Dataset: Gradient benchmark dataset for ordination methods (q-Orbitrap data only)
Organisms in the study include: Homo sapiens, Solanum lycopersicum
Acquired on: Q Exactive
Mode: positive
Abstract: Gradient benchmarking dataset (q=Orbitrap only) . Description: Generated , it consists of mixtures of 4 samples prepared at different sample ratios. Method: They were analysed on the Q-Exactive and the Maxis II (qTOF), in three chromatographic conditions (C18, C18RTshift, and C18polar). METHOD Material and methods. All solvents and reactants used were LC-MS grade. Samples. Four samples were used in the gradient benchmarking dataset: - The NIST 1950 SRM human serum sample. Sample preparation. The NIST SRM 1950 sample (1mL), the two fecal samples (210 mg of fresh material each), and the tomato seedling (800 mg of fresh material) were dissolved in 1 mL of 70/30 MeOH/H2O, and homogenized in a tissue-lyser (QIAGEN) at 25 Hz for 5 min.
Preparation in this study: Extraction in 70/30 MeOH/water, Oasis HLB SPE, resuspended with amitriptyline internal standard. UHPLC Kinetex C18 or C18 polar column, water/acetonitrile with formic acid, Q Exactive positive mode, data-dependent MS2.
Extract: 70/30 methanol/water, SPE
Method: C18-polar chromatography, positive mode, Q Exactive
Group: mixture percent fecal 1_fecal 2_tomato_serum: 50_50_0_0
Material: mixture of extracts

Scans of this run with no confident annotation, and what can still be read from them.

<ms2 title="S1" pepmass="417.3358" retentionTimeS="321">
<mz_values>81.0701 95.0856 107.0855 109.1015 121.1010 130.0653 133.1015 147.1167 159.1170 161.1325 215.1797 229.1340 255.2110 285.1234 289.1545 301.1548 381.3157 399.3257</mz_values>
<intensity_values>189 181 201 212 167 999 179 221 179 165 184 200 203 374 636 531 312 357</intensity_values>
<annotation>"C6H9+" "C7H11+" "C8H11+" "C8H13+" "" "" "C10H13+" "C11H15+" "C12H15+" "C12H17+" "C16H23+" "" "C19H27+" "" "" "" "C27H41O+ (2 H2O lost)" "C27H43O2+ (H2O lost)"</annotation>
</ms2>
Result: Tentative composition C27H45O3+. Estimated probability 0.86.

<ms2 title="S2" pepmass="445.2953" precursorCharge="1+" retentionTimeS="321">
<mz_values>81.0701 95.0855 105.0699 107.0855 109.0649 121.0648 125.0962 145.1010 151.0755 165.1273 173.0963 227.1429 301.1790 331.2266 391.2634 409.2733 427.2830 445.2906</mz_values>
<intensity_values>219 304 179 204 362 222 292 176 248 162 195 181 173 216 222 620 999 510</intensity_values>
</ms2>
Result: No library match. Formula: undetermined. Losses from the precursor: 2 H2O to 409.2733, 3 H2O to 391.2634. By mass alone: 165.1273 C11H17O+, 151.0755 C9H11O2+, 145.1010 C11H13+, 125.0962 C8H13O+, 121.0648 C8H9O+, 109.0649 C7H9O+, 107.0855 C8H11+, 105.0699 C8H9+, 95.0855 C7H11+, 81.0701 C6H9+.

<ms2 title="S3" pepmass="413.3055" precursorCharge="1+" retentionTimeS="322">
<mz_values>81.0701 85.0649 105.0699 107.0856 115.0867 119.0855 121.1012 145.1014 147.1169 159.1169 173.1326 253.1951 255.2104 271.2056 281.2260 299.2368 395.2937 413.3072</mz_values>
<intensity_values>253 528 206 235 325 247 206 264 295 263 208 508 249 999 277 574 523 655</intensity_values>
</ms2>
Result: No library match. Formula: undetermined. Losses from the precursor: H2O to 395.2937. By mass alone: 173.1326 C13H17+, 159.1169 C12H15+, 147.1169 C11H15+, 145.1014 C11H13+, 119.0855 C9H11+, 115.0867 C5H11N2O+, 107.0856 C8H11+, 105.0699 C8H9+, 85.0649 C5H9O+, 81.0701 C6H9+.

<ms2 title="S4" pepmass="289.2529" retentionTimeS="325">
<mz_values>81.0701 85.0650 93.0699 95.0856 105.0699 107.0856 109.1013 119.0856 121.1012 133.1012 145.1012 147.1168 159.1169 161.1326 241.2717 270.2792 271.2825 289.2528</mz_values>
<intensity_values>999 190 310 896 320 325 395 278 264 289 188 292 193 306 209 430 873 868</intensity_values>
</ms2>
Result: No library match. Formula: undetermined. By mass alone: 161.1326 C12H17+, 159.1169 C12H15+, 147.1168 C11H15+, 145.1012 C11H13+, 133.1012 C10H13+, 119.0856 C9H11+, 109.1013 C8H13+, 107.0856 C8H11+, 105.0699 C8H9+, 95.0856 C7H11+, 93.0699 C7H9+, 85.0650 C5H9O+, 81.0701 C6H9+.

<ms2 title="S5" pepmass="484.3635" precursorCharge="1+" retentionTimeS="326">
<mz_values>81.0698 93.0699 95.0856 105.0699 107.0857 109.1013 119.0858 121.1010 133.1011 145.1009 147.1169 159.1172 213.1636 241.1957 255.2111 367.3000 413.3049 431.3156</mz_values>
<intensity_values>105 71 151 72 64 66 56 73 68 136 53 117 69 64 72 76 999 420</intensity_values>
<annotation>"C6H9+" "C7H9+" "C7H11+" "C8H9+" "C8H11+" "C8H13+" "C9H11+" "" "C10H13+" "C11H13+" "C11H15+" "C12H15+" "C16H21+" "C18H25+" "C19H27+" "C26H39O+" "C27H41O3+ (H9NO3 lost)" "C27H43O4+ (2 H2O + NH3 lost)"</annotation>
</ms2>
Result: C27H50NO6+; most likely C27H46O6 as [M+NH4]+. No structure assigned. Estimated probability 0.96.
Possible structures for C27H46O6 [M+NH4]+ (probability): CC(CCC(O)C(C)C(=O)O)C1CCC2C3C(O)CC4CC(O)CCC4(C)C3CC(O)C12C, p=16%; CC(CCCC(CO)C(=O)O)C1CCC2C3C(O)CC4CC(O)CCC4(C)C3CC(O)C12C, p=15%; CC(CC(O)CC(C)C1CCC2C3C(O)CC4CC(O)CCC4(C)C3CC(O)C12C)C(=O)O, p=9%; CC(CCCC(C)C1CCC2C3C(O)C(O)C4CC(O)CCC4(C)C3CC(O)C12C)C(=O)O, p=4%; CC(CCC(O)C(C)C1CCC2C3C(O)CC4CC(O)CCC4(C)C3CC(O)C12C)C(=O)O, p=3%; other, p=53%

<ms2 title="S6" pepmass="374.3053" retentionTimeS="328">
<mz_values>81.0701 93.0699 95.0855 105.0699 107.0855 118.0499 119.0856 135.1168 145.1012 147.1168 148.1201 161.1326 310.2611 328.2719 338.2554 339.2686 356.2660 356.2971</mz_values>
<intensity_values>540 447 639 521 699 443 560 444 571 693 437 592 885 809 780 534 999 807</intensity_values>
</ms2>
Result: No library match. Formula: undetermined. Losses from the precursor: H2O + NH3 to 339.2686. By mass alone: 161.1326 C12H17+, 147.1168 C11H15+, 145.1012 C11H13+, 119.0856 C9H11+, 118.0499 C4H8NO3+, 107.0855 C8H11+, 105.0699 C8H9+, 95.0855 C7H11+, 93.0699 C7H9+, 81.0701 C6H9+.

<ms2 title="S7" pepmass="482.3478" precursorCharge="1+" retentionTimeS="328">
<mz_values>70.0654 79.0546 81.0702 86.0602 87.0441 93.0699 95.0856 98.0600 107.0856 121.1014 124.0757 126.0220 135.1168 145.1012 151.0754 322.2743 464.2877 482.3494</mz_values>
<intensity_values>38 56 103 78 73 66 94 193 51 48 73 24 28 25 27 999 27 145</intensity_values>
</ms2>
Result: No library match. Tentative formulas, best first: C27H48NO6+ (score 0.89, explains 94%). Under C27H48NO6+: assigned ions: 322.2743 C20H36NO2+, 124.0757 C7H10NO+, 107.0856 C8H11+, 98.0600 C5H8NO+, 95.0856 C7H11+, 93.0699 C7H9+, 87.0441 C4H7O2+, 86.0602 C4H8NO+, 81.0702 C6H9+, 79.0546 C6H7+.

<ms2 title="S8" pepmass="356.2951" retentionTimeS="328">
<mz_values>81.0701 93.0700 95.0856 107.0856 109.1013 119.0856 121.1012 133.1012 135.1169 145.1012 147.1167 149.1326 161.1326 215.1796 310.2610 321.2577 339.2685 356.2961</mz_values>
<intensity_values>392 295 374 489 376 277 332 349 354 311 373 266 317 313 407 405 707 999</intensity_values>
<annotation>"C6H9+" "C7H9+" "C7H11+" "C8H11+" "C8H13+" "C9H11+" "" "C10H13+" "" "C11H13+" "C11H15+" "C11H17+" "C12H17+" "C16H23+" "" "C24H33+ (H2O + NH3 lost)" "C24H35O+ (NH3 lost)" "C24H38NO+ (precursor)"</annotation>
</ms2>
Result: Tentative composition C24H38NO+. Estimated probability 0.68.
Possible structures (probability): CC(CCC(N)=O)C1CCC2C3CCC4CC(O)CCC4(C)C3CC(O)C12C as [M+H-2H2O]+, p=22%; CC(CCC(N)=O)C1CCC2C3CC=C4CC(O)CCC4(C)C3CCC12C as [M+H-H2O]+, p=3%; other, p=75%

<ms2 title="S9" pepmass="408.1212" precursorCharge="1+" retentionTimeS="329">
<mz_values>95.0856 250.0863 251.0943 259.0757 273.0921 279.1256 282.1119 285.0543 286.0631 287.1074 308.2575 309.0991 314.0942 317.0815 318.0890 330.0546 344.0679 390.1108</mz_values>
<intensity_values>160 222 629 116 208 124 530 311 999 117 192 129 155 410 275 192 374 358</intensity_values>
<annotation>"C7H11+" "" "C16H13NO2+•" "C18H11O2+" "C19H13O2+" "C18H17NO2+•" "C17H16NO3+" "C16H12ClNO2+•" "C16H13ClNO2+" "C17H18ClNO+•" "" "C18H15NO4+•" "C18H17ClNO2+ (C2H6O4 lost)" "C17H16ClNO3+•" "C17H17ClNO3+ (C3H6O3 lost)" "" "C18H15ClNO4+ (C2H8O2 lost)" "C20H21ClNO5+ (H2O lost)"</annotation>
</ms2>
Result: C20H23ClNO6+; most likely C20H22ClNO6 as [M+H]+. No structure assigned. Estimated probability 0.83.
Possible structures for C20H22ClNO6 [M+H]+ (probability): CCOC(=O)C1C2=COCCN2C(C)=C(C(=O)OC)C1(O)c1ccccc1Cl (in silico), p=15%; other, p=85%

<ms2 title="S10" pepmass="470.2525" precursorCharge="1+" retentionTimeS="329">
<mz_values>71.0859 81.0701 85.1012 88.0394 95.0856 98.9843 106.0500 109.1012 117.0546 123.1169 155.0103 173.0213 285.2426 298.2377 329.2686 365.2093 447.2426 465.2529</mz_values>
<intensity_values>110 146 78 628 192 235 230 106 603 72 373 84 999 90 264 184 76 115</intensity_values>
<annotation>"C5H11+" "C6H9+" "C6H13+" "C3H6NO2+" "C7H11+" "H4O4P+" "C3H8NO3+" "C8H13+" "C5H9O3+" "C9H15+" "C3H8O5P+" "C3H10O6P+" "C17H33O3+" "C17H32NO3+" "C19H37O4+" "C17H34O6P+" "" ""</annotation>
</ms2>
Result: Likely the lipid LPS 14:0 (C20H40NO9P, [M+H]+). Estimated probability 0.82.

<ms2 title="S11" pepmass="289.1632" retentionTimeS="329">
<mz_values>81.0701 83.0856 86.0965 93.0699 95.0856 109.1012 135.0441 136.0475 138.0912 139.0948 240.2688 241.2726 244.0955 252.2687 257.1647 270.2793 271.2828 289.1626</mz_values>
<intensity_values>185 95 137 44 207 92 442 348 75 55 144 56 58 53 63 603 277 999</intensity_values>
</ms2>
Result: The ion is C17H22NO3+. What was isolated is the M+1 isotope of that ion.

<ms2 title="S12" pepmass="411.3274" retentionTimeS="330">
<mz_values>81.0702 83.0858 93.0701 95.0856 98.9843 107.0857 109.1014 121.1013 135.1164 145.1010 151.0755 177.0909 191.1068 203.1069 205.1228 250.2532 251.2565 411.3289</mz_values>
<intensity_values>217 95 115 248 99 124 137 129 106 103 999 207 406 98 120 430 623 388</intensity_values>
<annotation>"C6H9+" "C6H11+" "C7H9+" "C7H11+" "" "C8H11+" "C8H13+" "" "" "C11H13+" "C9H11O2+" "C11H13O2+" "C12H15O2+" "C13H15O2+" "C13H17O2+" "" "" "C28H43O2+ (precursor)"</annotation>
</ms2>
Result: [M+H]+ of C28H42O2; a weak lead is beta-Tocotrienol, CC(C)=CCCC(C)=CCCC(C)=CCCC1(C)CCc2c(C)c(O)cc(C)c2O1 or something close to it. Likely class: Prenol lipids. Estimated probability 0.51.
Possible structures for C28H42O2 [M+H]+ (probability): beta-Tocotrienol, CC(C)=CCCC(C)=CCCC(C)=CCCC1(C)CCc2c(C)c(O)cc(C)c2O1, p=23%; gamma-Tocotrienol, CC(C)=CCCC(C)=CCCC(C)=CCCC1(C)CCc2cc(O)c(C)c(C)c2O1, p=22%; CC(C)=CCCC(C)=CCCC(C)=CCCC1(C)CCc2c(cc(C)c(O)c2C)O1, p=10%; CC(C)=CCCC(C)=CCCC(C)=CCCC1(C)CCc2cc(C)c(C)c(O)c2O1, p=7%; CC(C)=CCCC(C)=CCCC(C)=CCCC1(C)COc2c(cc(O)c(C)c2C)C1, p=6%; other, p=32%

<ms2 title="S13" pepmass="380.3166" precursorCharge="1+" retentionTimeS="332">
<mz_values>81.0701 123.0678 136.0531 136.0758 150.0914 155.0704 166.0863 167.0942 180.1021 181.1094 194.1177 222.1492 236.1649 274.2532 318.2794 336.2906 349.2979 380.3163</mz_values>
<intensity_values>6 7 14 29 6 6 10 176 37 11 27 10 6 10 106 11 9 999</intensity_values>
<annotation>"" "" "" "C8H10NO+" "" "" "C9H12NO2+" "C9H13NO2+•" "C10H14NO2+" "" "C11H16NO2+" "C13H20NO2+" "" "C19H32N+" "C21H36NO+ (C2H6O2 lost)" "C21H38NO2+ (C2H4O lost)" "" "C23H42NO3+ (precursor)"</annotation>
</ms2>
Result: Tentative composition C23H42NO3+. Estimated probability 0.67.

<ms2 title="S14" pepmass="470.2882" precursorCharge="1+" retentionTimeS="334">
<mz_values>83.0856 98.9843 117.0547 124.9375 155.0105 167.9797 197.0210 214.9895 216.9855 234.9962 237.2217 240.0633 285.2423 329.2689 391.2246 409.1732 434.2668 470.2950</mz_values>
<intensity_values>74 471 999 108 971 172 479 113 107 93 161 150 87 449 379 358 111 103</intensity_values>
<annotation>"C6H11+" "H4O4P+" "C5H9O3+" "" "C3H8O5P+" "" "C5H10O6P+" "" "" "" "C16H29O+" "C7H15NO6P+" "C17H33O3+" "C19H37O4+" "C19H36O6P+ (C2H9NO2 lost)" "" "C21H41NO6P+ (2 H2O lost)" ""</annotation>
</ms2>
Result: A weak lead: LPE 16:0;O, C21H44NO8P, [M+H]+. Estimated probability 0.58.

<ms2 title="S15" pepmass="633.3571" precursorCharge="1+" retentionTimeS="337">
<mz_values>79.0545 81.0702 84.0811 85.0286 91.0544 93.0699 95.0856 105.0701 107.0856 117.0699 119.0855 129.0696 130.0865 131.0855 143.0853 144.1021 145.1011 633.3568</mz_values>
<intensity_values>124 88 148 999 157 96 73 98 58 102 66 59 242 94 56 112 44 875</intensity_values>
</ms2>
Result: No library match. Tentative formulas, best first: C34H53N2O7S+ (score 0.40, explains 100%). By mass alone: 144.1021 C7H14NO2+, 143.0853 C11H11+, 131.0855 C10H11+, 130.0865 C6H12NO2+, 129.0696 C10H9+, 119.0855 C9H11+, 117.0699 C9H9+, 107.0856 C8H11+, 105.0701 C8H9+, 95.0856 C7H11+, 93.0699 C7H9+, 91.0544 C7H7+, 85.0286 C4H5O2+, 84.0811 C5H10N+, 81.0702 C6H9+, 79.0545 C6H7+.
